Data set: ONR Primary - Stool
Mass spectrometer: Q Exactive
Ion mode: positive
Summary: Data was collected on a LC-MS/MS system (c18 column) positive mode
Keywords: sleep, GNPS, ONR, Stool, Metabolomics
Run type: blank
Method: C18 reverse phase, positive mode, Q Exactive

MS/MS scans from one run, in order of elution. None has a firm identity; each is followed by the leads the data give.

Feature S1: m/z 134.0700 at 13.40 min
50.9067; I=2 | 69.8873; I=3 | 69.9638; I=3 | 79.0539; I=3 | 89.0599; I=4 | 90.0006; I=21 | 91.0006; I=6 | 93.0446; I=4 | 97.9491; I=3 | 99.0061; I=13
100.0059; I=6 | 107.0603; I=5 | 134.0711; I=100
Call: Mass differences fit HCN to 107.0603. Formula: undetermined. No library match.

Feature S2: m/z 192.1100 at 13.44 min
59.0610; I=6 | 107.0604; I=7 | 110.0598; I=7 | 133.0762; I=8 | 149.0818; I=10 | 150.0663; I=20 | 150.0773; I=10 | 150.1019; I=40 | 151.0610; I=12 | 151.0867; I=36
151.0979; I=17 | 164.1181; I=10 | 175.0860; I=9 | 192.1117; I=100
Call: Formula: undetermined. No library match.

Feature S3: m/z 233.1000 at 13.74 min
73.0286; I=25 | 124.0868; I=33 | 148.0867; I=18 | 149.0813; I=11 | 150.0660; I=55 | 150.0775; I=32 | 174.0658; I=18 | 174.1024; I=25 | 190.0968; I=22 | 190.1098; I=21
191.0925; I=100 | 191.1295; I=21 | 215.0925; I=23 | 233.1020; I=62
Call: Ion formula probably C9H14N4NaO2+. This ion alone may not settle the call. (p = 0.84)

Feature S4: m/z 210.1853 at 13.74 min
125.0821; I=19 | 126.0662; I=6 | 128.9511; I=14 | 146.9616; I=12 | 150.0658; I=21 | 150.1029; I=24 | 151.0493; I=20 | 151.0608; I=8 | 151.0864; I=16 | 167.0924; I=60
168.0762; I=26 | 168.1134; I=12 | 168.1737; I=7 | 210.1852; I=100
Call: Formula: undetermined. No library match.

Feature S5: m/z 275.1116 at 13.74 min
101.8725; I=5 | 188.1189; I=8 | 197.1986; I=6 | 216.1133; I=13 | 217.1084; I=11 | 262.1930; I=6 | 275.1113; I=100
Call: Ion formula probably C11H16N4NaO3+. This ion alone may not settle the call.

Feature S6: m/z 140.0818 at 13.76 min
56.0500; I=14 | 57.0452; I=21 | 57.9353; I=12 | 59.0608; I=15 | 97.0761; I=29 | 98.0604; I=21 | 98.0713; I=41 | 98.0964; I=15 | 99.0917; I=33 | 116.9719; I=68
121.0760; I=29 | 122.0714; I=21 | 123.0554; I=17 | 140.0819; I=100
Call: Mass differences fit NH3 to 123.0554, H2O to 122.0714, C2H2O to 98.0713, HNCO to 97.0761. Formula: undetermined. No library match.

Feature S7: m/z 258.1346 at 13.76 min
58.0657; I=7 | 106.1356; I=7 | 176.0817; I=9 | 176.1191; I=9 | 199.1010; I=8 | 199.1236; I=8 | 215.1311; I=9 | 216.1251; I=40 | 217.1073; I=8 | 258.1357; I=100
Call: Mass differences fit C2H2O to 216.1251. Formula: undetermined. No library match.

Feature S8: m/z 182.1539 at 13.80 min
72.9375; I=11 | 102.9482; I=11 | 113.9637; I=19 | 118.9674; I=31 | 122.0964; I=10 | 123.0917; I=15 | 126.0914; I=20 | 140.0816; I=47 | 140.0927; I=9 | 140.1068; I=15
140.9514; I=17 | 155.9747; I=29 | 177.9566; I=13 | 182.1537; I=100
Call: Mass differences fit C3H6 to 140.1068, C4H8 to 126.0914. Ion formula probably C11H20NO+.

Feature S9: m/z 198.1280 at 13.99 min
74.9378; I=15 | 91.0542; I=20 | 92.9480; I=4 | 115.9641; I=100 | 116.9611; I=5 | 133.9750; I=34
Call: The ion is C14H16N+. Some main peaks are unassigned, so the spectrum may be mixed.

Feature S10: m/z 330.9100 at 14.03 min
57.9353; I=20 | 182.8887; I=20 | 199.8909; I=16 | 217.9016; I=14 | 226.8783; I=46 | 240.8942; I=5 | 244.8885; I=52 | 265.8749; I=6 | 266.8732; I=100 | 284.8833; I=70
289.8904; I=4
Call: Reads as inorganic or metal-containing ion. (p = 0.80)

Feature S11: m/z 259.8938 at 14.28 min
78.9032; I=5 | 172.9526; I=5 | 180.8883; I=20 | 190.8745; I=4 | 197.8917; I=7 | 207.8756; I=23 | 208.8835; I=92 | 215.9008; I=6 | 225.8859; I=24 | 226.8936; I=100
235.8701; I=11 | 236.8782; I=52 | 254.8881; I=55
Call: Reads as inorganic or metal-containing ion. (p = 0.80)

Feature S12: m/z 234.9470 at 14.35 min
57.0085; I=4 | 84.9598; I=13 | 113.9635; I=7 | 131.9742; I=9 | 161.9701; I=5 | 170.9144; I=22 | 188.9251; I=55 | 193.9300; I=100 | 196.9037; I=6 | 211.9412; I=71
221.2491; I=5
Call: Reads as inorganic or metal-containing ion. (p = 0.80)
